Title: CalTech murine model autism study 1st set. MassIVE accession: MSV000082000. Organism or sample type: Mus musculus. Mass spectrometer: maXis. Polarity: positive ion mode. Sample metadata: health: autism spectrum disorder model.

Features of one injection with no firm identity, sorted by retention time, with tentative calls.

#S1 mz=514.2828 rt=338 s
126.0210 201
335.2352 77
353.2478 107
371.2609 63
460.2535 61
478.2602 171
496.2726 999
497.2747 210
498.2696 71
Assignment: Precursor loses H2O to 496.2726, 2 H2O to 478.2602. Main product ions: 496.2726 C26H42NO6S+, 478.2602 C26H40NO5S+, 335.2352 C24H31O+, 126.0210 C2H8NO3S+. Likely formula C26H43NO7S ([M+H]+, ion C26H44NO7S+). Class: Steroids and steroid derivatives.
Structure candidates for C26H43NO7S [M+H]+, most likely first: CC(CCC(=O)NCCS(=O)(=O)O)C1CCC2C3C(=O)C(O)C4CC(O)CCC4(C)C3CCC12C (in silico): 0.11 | 7-oxo-taurodeoxycholate, CC(CCC(=O)NCCS(=O)(=O)O)C1CCC2C3C(=O)CC4CC(O)CCC4(C)C3CC(O)C12C: 0.09 | other: 0.80

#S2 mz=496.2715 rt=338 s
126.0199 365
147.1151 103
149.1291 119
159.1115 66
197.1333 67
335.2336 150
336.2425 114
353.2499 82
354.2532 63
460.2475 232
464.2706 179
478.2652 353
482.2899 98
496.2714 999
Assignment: Precursor loses 2 H2O to 460.2475. Fragment formulas: 460.2475 C26H38NO4S+, 335.2336 C24H31O+. The ion is C26H42NO6S+.

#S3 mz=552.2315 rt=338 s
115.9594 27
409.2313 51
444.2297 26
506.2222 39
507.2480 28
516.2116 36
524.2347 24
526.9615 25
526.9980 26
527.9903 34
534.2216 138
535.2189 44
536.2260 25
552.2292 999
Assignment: Precursor loses H2O to 534.2216, CO to 524.2347, CH2O2 to 506.2222. Formula: undetermined. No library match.

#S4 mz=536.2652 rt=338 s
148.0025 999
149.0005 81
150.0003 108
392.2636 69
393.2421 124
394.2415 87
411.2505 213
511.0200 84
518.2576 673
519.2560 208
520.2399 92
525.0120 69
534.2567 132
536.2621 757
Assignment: Likely formula C26H43NO7S ([M+Na]+, ion C26H43NNaO7S+). Class: Steroids and steroid derivatives.

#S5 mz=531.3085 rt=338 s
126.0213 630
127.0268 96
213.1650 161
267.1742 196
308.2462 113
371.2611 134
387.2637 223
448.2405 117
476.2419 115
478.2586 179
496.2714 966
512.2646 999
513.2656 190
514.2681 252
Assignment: Precursor loses H2O + NH3 to 496.2714. Likely formula C26H43NO7S ([M+NH4]+, ion C26H47N2O7S+). Class: Steroids and steroid derivatives. This scan alone may not settle the call.
Structure candidates for C26H43NO7S [M+NH4]+, most likely first: 7-oxo-taurodeoxycholate, CC(CCC(=O)NCCS(=O)(=O)O)C1CCC2C3C(=O)CC4CC(O)CCC4(C)C3CC(O)C12C: 0.16 | other: 0.84

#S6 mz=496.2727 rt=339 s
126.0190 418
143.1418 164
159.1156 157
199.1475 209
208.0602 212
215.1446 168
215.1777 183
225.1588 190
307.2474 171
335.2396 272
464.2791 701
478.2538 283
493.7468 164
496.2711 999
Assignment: Peaks explained: 215.1777 C16H23+, 208.0602 C10H10NO4+, 199.1475 C15H19+. Ion formula probably C26H42NO6S+. Class: Steroids and steroid derivatives.

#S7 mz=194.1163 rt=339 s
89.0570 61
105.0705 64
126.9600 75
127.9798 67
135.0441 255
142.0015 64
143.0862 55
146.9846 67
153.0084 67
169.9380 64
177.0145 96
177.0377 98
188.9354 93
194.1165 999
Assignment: Ion formula probably C11H16NO2+.

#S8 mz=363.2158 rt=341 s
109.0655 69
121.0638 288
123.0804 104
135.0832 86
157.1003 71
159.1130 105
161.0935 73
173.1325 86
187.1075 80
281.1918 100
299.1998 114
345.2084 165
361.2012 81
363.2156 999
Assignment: Precursor loses CH2O2 + H2O to 299.1998. Fragments: 299.1998 C20H27O2+, 123.0804 C8H11O+, 121.0638 C8H9O+. Likely formula C21H30O5 ([M+H]+, ion C21H31O5+).

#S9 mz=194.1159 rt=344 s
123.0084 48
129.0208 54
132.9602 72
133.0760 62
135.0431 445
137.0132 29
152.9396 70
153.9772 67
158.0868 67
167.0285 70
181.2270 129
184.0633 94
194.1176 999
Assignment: Precursor loses C3H9N to 135.0431. Ion formula probably C11H16NO2+. This scan alone may not settle the call.

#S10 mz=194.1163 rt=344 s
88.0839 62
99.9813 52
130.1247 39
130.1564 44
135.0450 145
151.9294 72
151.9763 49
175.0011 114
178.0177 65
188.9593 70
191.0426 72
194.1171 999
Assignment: Ion formula probably C11H16NO2+. This scan alone may not settle the call.

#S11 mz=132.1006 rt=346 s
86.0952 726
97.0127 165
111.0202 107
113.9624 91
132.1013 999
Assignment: Precursor loses CH2O2 to 86.0952. Likely formula C6H13NO2 ([M+H]+, ion C6H14NO2+). Class: Carboxylic acids and derivatives.
Structure candidates for C6H13NO2 [M+H]+, most likely first: Leucine, CC(C)CC(N)C(=O)O: 0.07 | Isoleucine, CCC(C)C(N)C(=O)O: 0.05 | other: 0.88

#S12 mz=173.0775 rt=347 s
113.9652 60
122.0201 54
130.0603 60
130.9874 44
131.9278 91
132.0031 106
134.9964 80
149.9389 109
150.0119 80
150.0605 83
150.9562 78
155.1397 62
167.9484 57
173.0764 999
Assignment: Ion formula probably C6H14NaO4+. This spectrum alone may not be enough to confirm it.

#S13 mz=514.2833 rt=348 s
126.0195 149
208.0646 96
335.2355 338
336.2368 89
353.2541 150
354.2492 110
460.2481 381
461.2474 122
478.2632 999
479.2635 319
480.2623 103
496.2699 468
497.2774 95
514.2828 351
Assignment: Precursor loses H2O to 496.2699, 3 H2O to 460.2481. Fragments: 496.2699 C26H42NO6S+, 460.2481 C26H38NO4S+, 335.2355 C24H31O+. Likely formula C26H43NO7S ([M+H]+, ion C26H44NO7S+). Class: Steroids and steroid derivatives.
Structure candidates for C26H43NO7S [M+H]+, most likely first: 7-oxo-taurodeoxycholate, CC(CCC(=O)NCCS(=O)(=O)O)C1CCC2C3C(=O)CC4CC(O)CCC4(C)C3CC(O)C12C: 0.24 | other: 0.76

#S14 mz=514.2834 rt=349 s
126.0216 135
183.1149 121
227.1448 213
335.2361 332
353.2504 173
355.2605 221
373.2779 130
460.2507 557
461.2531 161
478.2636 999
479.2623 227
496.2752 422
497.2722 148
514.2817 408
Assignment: Precursor loses 3 H2O to 460.2507. Fragments: 460.2507 C26H38NO4S+, 355.2605 C24H35O2+, 227.1448 C13H23OS+. Likely formula C26H43NO7S ([M+H]+, ion C26H44NO7S+).

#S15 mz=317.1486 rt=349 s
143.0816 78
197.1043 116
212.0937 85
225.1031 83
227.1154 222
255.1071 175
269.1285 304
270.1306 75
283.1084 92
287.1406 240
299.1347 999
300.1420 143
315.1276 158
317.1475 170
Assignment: Ion formula probably C17H21N2O4+. Another ion of the same compound would help confirm this.

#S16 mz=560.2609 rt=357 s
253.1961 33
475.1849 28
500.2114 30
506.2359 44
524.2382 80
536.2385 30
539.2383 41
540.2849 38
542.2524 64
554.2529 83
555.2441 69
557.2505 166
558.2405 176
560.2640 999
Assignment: Precursor loses 2 H2O to 524.2382. Formula: undetermined. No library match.

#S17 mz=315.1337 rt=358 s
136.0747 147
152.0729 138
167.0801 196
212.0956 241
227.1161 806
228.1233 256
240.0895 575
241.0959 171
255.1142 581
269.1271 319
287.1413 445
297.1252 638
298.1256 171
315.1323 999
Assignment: Precursor loses CH2O2 to 269.1271. Assigned ions: 269.1271 C16H17N2O2+, 241.0959 C14H13N2O2+, 227.1161 C14H15N2O+, 167.0801 C8H11N2O2+, 136.0747 C8H10NO+. Likely formula C17H18N2O4 ([M+H]+, ion C17H19N2O4+).

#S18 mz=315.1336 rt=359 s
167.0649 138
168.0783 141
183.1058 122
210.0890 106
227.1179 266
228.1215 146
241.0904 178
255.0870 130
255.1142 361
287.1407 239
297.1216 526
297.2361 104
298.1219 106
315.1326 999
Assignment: Precursor loses H2O to 297.1216. Assigned ions: 297.1216 C17H17N2O3+, 227.1179 C14H15N2O+, 210.0890 C14H12NO+. Likely formula C17H18N2O4 ([M+H]+, ion C17H19N2O4+).

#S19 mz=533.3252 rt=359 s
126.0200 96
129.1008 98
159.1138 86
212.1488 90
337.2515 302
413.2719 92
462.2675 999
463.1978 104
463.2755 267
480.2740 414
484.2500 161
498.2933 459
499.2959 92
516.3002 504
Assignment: Main product ions: 480.2740 C26H42NO5S+, 462.2675 C26H40NO4S+, 413.2719 C23H41O4S+, 129.1008 C6H13N2O+. [M+NH4]+ of C26H45NO7S; a weak lead is Taurocholic acid, CC(CCC(=O)NCCS(=O)(=O)O)C1CCC2C3C(O)CC4CC(O)CCC4(C)C3CC(O)C12C or something close to it. Class: Steroids and steroid derivatives.

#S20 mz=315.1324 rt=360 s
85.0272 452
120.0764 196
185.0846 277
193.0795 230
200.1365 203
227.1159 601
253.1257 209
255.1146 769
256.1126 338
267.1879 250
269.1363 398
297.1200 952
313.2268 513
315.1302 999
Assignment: Precursor loses H2O to 297.1200. Peaks explained: 297.1200 C17H17N2O3+, 227.1159 C14H15N2O+, 85.0272 C4H5O2+. Likely formula C17H18N2O4 ([M+H]+, ion C17H19N2O4+).

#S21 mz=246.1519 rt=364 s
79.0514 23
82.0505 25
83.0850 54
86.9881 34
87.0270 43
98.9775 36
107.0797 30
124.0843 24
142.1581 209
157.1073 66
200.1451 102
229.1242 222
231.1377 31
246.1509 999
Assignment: Precursor loses NH3 to 229.1242, CH2O2 to 200.1451. Peaks explained: 229.1242 C12H21O2S+, 200.1451 C11H22NS+, 142.1581 C9H20N+, 83.0850 C6H11+. Likely formula C12H23NO2S ([M+H]+, ion C12H24NO2S+).

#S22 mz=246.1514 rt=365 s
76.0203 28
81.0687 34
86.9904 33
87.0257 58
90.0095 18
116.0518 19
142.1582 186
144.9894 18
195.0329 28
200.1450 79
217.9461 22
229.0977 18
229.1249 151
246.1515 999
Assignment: Precursor loses NH3 to 229.1249, CH2O2 to 200.1450. Peaks explained: 229.1249 C12H21O2S+, 200.1450 C11H22NS+, 142.1582 C9H20N+. [M+H]+ of C12H23NO2S; a weak lead is 2-octyl-1,3-thiazolidine-4-carboxylic acid, CCCCCCCCC1NC(C(=O)O)CS1 or something close to it. Class: Carboxylic acids and derivatives.
Structure candidates for C12H23NO2S [M+H]+, most likely first: 2-octyl-1,3-thiazolidine-4-carboxylic acid, CCCCCCCCC1NC(C(=O)O)CS1: 0.38 | other: 0.62

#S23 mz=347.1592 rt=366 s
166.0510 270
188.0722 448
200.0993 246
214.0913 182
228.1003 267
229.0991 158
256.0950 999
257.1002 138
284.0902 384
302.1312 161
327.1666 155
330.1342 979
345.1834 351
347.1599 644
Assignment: Precursor loses C3H9NO2 to 256.0950. Peaks explained: 284.0902 C16H14NO4+, 256.0950 C15H14NO3+, 228.1003 C14H14NO2+. Ion formula probably C18H23N2O5+.

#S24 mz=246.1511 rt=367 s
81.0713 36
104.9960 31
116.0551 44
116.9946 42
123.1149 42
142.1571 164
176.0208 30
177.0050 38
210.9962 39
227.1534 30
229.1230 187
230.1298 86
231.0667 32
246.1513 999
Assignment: Precursor loses NH3 to 229.1230. Main product ions: 229.1230 C12H21O2S+, 142.1571 C9H20N+, 123.1149 C9H15+. Likely formula C12H23NO2S ([M+H]+, ion C12H24NO2S+).

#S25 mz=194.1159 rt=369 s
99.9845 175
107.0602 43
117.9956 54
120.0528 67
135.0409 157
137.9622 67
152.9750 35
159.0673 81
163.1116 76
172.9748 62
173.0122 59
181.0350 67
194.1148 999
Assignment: Precursor loses C3H9N to 135.0409. Ion formula probably C11H16NO2+. This scan alone may not settle the call.

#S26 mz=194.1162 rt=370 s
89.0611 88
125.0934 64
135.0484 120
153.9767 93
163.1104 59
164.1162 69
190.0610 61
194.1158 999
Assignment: Ion formula probably C11H16NO2+. This scan alone may not settle the call.

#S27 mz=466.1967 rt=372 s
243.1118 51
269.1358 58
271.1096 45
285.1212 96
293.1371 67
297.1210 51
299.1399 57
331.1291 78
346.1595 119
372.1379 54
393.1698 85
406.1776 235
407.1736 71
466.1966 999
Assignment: Fragments: 393.1698 C24H25O5+, 285.1212 C16H17N2O3+. Ion formula probably C25H28N3O6+.
Structure candidates for C25H27N3O6 [M+H]+, most likely first: Uroerythrin, C=CC1=C(C)C(=O)N=C1C=c1[nH]c(=Cc2[nH]c(O)c(C)c2CCC(=O)O)c(CCC(=O)O)c1C: 0.22 | C=CC1=C(C)C(C=c2[nH]c(=Cc3[nH]c(O)c(C)c3CCC(=O)O)c(CCC(=O)O)c2C)=NC1=O: 0.05 | other: 0.73

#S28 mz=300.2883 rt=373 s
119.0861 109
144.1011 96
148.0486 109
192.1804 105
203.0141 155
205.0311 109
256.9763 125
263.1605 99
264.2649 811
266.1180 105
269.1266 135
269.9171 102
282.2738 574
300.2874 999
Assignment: Precursor loses 2 H2O to 264.2649. Assigned ions: 264.2649 C18H34N+, 144.1011 C7H14NO2+. The ion is C18H38NO2+.

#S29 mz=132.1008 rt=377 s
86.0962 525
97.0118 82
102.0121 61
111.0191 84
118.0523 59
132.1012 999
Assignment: Precursor loses CH2O2 to 86.0962. Likely formula C6H13NO2 ([M+H]+, ion C6H14NO2+). Class: Carboxylic acids and derivatives.
Structure candidates for C6H13NO2 [M+H]+, most likely first: Isoleucine, CCC(C)C(N)C(=O)O: 0.27 | Leucine, CC(C)CC(N)C(=O)O: 0.04 | other: 0.69
